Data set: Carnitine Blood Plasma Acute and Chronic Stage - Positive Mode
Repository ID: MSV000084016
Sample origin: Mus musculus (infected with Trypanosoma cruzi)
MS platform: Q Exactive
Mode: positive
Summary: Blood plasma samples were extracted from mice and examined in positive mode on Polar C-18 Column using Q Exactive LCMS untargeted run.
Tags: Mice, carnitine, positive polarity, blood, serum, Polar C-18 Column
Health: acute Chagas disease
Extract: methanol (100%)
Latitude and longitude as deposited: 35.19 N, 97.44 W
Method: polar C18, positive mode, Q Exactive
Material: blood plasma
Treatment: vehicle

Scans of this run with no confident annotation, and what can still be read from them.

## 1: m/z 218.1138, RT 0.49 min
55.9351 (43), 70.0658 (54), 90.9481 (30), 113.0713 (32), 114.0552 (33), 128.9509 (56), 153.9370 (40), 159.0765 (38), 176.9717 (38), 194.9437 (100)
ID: By mass alone: 159.0765 C6H11N2O3+, 114.0552 C5H8NO2+, 113.0713 C5H9N2O+, 70.0658 C4H8N+. Often a marker: 70.0658 (proline immonium); isomers are possible.

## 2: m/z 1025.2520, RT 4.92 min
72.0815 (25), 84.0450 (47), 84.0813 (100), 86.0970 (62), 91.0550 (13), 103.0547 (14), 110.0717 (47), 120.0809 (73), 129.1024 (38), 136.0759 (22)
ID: By mass alone: 120.0809 C8H10N+, 110.0717 C5H8N3+, 103.0547 C8H7+, 91.0550 C7H7+, 86.0970 C5H12N+, 84.0813 C5H10N+, 84.0450 C4H6NO+, 72.0815 C4H10N+. Often a marker: 120.0809 (phenylalanine immonium), 110.0717 (histidine immonium), 86.0970 (leucine or isoleucine immonium); isomers are possible.

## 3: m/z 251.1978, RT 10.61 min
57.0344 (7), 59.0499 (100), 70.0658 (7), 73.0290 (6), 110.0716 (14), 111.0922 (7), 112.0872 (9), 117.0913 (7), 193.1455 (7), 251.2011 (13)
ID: By mass alone: 117.0913 C6H13O2+, 112.0872 C5H10N3+, 110.0716 C5H8N3+, 73.0290 C3H5O2+, 59.0499 C3H7O+, 57.0344 C3H5O+.

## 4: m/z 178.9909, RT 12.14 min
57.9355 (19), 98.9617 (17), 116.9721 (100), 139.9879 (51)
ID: Reads as inorganic or metal-containing ion. (p = 0.80)
